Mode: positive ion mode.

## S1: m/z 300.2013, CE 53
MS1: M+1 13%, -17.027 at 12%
52.950:118
89.060:457 C4H9O2+
133.087:201 C6H13O3+ loss of C6H17NO4
283.175:999 C12H27O7+ loss of NH3
Assignment: Best ion formula, uncertain: C12H30NO7+. Estimated probability 0.89. It comes off at 1.7 min.
Possible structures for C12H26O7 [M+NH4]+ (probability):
  Hexaethylene glycol, OCCOCCOCCOCCOCCOCCO, p=0.32
  other, p=0.68

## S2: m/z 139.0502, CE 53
66.034:121 C4H4N+ loss of C2H3NO2
68.033:48
75.031:41
92.110:170
93.045:540 C5H5N2+ loss of CH2O2
98.060:130
121.040:999 C6H5N2O+ loss of H2O
139.050:103 C6H7N2O2+ precursor
Assignment: Likely Urocanic acid, O=C(O)C=Cc1cnc[nH]1 or a close isomer (C6H6N2O2, [M+H]+). Class: Azoles. Estimated probability 0.71. The spectrum may be mixed. It comes off at 1.7 min.
Possible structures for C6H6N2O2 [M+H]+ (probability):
  Urocanic acid, O=C(O)C=Cc1cnc[nH]1, p=0.38
  other, p=0.62

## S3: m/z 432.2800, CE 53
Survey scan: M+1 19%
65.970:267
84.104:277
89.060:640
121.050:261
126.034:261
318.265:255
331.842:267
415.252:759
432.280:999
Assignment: Best ion formula, uncertain: C18H42NO10+. This scan alone may not settle the call. It comes off at 1.7 min.

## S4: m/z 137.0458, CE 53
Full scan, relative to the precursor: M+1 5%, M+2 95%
55.029:66 C2H3N2+ loss of C3H2N2O
60.070:36
70.020:37
73.098:42
110.035:128 C4H4N3O+ loss of HCN
119.035:133 C5H3N4+ loss of H2O
137.046:999 C5H5N4O+ precursor
Assignment: Tentatively Allopurinol, Oc1ncnc2n[nH]cc12 (C5H4N4O, [M+H]+). Estimated probability 0.56. It comes off at 1.7 min.
Possible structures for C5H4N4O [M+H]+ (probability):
  Allopurinol, Oc1ncnc2n[nH]cc12, p=0.56
  Hypoxanthine, Oc1ncnc2nc[nH]c12, p=0.05
  9-oxa-1,3,5,8-tetrazatricyclo[6.1.1.02,7]deca-2,4,6-triene, c1ncc2c(n1)N1CN2O1, p=0.03
  other, p=0.36

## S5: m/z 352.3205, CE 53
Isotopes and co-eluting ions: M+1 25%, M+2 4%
55.054:93 C4H7+
56.043:63
67.054:231 C5H7+
70.065:92 C4H8N+
72.081:999 C4H10N+
79.055:70 C6H7+
81.070:127 C6H9+
90.091:151 C4H12NO+
90.929:67
92.003:94
95.086:126 C7H11+
226.108:77
352.321:935 C22H42NO2+ precursor
Assignment: Tentatively 2-(dimethylamino)ethyl (9Z,12Z)-octadeca-9,12-dienoate, CCCCCC=CCC=CCCCCCCCC(=O)OCCN(C)C or a related isomer (C22H41NO2, [M+H]+). Class: Fatty Acyls. Estimated probability 0.54. It comes off at 1.7 min.
Possible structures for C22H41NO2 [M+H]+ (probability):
  2-(dimethylamino)ethyl (9Z,12Z)-octadeca-9,12-dienoate, CCCCCC=CCC=CCCCCCCCC(=O)OCCN(C)C, p=0.54
  N-(1-hydroxybutan-2-yl)octadeca-9,12-dienamide, CCCCCC=CCC=CCCCCCCCC(=O)NC(CC)CO, p=0.05
  other, p=0.41

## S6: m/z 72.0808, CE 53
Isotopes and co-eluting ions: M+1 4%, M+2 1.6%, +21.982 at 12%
55.055:57 C4H7+ loss of NH3
56.050:103 C3H6N+ loss of CH4
57.058:273
58.436:22
70.065:97
72.081:999 C4H10N+ precursor
Assignment: Ion formula C4H10N+; adduct and structure open. May be an in-source fragment. Estimated probability 1.00. It comes off at 1.8 min.

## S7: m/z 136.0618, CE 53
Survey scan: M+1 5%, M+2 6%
58.992:67
119.035:308 C5H3N4+ loss of NH3
136.062:999 C5H6N5+ precursor
Assignment: Ion formula C5H6N5+; adduct and structure open. This scan alone may not settle the call. Estimated probability 0.98. It comes off at 1.9 min.

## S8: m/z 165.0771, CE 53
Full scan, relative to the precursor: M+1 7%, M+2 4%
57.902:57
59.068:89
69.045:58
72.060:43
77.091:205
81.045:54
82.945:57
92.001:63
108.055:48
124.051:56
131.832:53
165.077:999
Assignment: C7H9N4O+; most likely C7H8N4O as [M+H]+. No structure assigned. It comes off at 1.9 min.

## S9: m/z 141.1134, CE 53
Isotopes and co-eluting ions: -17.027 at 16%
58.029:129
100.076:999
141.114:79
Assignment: Best ion formula, uncertain: C6H13N4+. It comes off at 1.9 min.

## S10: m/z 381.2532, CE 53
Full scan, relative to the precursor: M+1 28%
87.098:179
91.055:198 C7H7+
105.070:355 C8H9+
117.056:195
190.071:196
190.086:999 C11H12NO2+ loss of C13H21N
190.159:536 C13H20N+ loss of C11H13NO2
217.155:206
381.252:967 C24H33N2O2+ precursor
Assignment: C24H33N2O2+; most likely C24H32N2O2 as [M+H]+. No structure assigned. Class: Oxazinanes. Estimated probability 0.73. It comes off at 1.9 min.
Possible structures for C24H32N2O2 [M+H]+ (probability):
  CCC(Cc1ccc(C)cc1)(C(=O)c1ccc(N2CCOCC2)cc1)N(C)C, p=0.43
  CC(C)C(Cc1ccccc1)(C(=O)c1ccc(N2CCOCC2)cc1)N(C)C, p=0.13
  CCN(C)C(CC)(Cc1ccccc1)C(=O)c1ccc(N2CCOCC2)cc1, p=0.03
  other, p=0.41

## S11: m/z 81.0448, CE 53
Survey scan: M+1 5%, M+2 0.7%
53.998:533
54.034:999 C3H4N+ loss of HCN
81.045:595 C4H5N2+ precursor
Assignment: C4H5N2+; most likely C4H4N2 as [M+H]+. No structure assigned. Estimated probability 0.88. It comes off at 1.9 min.
Possible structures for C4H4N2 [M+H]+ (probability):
  Pyrimidine, c1cncnc1, p=0.15
  Pyridazine, c1ccnnc1, p=0.07
  Pyrazine, c1cnccn1, p=0.07
  other, p=0.71

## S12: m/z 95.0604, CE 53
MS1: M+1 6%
54.034:999 C3H4N+ loss of C2H3N
Assignment: Ion formula C5H7N2+; adduct and structure open. Estimated probability 1.00. It comes off at 1.9 min.

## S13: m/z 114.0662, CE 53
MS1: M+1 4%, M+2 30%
72.044:12 C3H6NO+ loss of CH2N2
86.071:61 C3H8N3+ loss of CO
103.040:10
104.082:38
114.066:999 C4H8N3O+ precursor
Assignment: C4H8N3O+; most likely C4H7N3O as [M+H]+. No structure assigned. Estimated probability 0.89. It comes off at 1.9 min.

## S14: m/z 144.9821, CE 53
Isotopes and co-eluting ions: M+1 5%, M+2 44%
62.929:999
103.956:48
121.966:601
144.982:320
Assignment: Likely inorganic or metal-containing ion. Estimated probability 0.80. It comes off at 1.9 min.

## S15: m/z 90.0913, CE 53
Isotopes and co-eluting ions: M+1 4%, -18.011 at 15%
70.065:108
72.081:999 C4H10N+ loss of H2O
90.091:564 C4H12NO+ precursor
Assignment: Likely Dimethylethanolamine, CN(C)CCO (C4H11NO, [M+H]+). Class: Organonitrogen compounds. Estimated probability 0.77. It comes off at 1.9 min.
Possible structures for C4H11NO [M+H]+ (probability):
  Dimethylethanolamine, CN(C)CCO, p=0.77
  other, p=0.23

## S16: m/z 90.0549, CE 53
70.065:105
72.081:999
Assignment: Ion formula C3H8NO2+; adduct and structure open. Some main peaks are unassigned, so the spectrum may be mixed. The spectrum may be mixed. It comes off at 1.9 min.

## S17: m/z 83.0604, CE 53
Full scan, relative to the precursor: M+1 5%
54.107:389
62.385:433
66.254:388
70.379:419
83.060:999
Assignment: Ion formula C4H7N2+; adduct and structure open. This scan alone may not settle the call. Some main peaks are unassigned, so the spectrum may be mixed. It comes off at 2.0 min.

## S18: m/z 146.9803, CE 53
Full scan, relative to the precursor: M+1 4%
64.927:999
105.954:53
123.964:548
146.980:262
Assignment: Likely inorganic or metal-containing ion. Estimated probability 0.80. It comes off at 2.0 min.

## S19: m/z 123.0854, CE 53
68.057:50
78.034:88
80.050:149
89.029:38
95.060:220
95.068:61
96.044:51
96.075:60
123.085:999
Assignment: Formula: undetermined. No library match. The spectrum may be mixed. It comes off at 2.0 min.

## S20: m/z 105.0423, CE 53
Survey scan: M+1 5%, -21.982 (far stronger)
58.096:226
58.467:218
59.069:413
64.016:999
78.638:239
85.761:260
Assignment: Best ion formula, uncertain: C4H6N2Na+. Some main peaks are unassigned, so the spectrum may be mixed. It comes off at 2.0 min.

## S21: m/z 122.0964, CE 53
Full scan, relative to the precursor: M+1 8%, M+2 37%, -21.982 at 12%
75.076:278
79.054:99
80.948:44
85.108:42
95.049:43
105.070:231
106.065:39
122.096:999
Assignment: Tentatively Phenethylamine, NCCc1ccccc1 (C8H11N, [M+H]+). It comes off at 2.0 min.

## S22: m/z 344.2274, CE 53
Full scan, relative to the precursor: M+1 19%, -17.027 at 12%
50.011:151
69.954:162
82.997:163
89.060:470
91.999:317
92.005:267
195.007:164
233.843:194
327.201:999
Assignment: Ion formula C14H34NO8+; adduct and structure open. This scan alone may not settle the call. It comes off at 2.0 min.

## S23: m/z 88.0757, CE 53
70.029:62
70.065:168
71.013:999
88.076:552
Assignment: Ion formula C4H10NO+; adduct and structure open. This scan alone may not settle the call. Some main peaks are unassigned, so the spectrum may be mixed. The spectrum may be mixed. It comes off at 2.1 min.

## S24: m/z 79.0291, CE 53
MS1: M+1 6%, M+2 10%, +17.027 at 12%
50.424:90
51.488:79
52.019:999 C3H2N+ loss of HCN
53.003:86
70.590:80
73.845:92
79.029:126 C4H3N2+ precursor
Assignment: C4H3N2+; most likely C4H2N2 as [M+H]+. No structure assigned. Estimated probability 0.84. It comes off at 2.1 min.

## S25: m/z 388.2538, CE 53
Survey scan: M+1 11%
89.060:274 C4H9O2+
92.003:210
151.166:196
187.089:204
239.187:181
371.228:999 C16H35O9+ loss of NH3
388.253:429 C16H38NO9+ precursor
Assignment: Likely Octaethylene glycol, OCCOCCOCCOCCOCCOCCOCCOCCO or a close isomer (C16H34O9, [M+NH4]+). Estimated probability 0.82. It comes off at 2.1 min.
Possible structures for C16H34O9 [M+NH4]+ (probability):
  Octaethylene glycol, OCCOCCOCCOCCOCCOCCOCCOCCO, p=0.36
  other, p=0.64

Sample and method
Instrument: Thermo Q Exactive Orbitrap
Sample: run type: blank
Study: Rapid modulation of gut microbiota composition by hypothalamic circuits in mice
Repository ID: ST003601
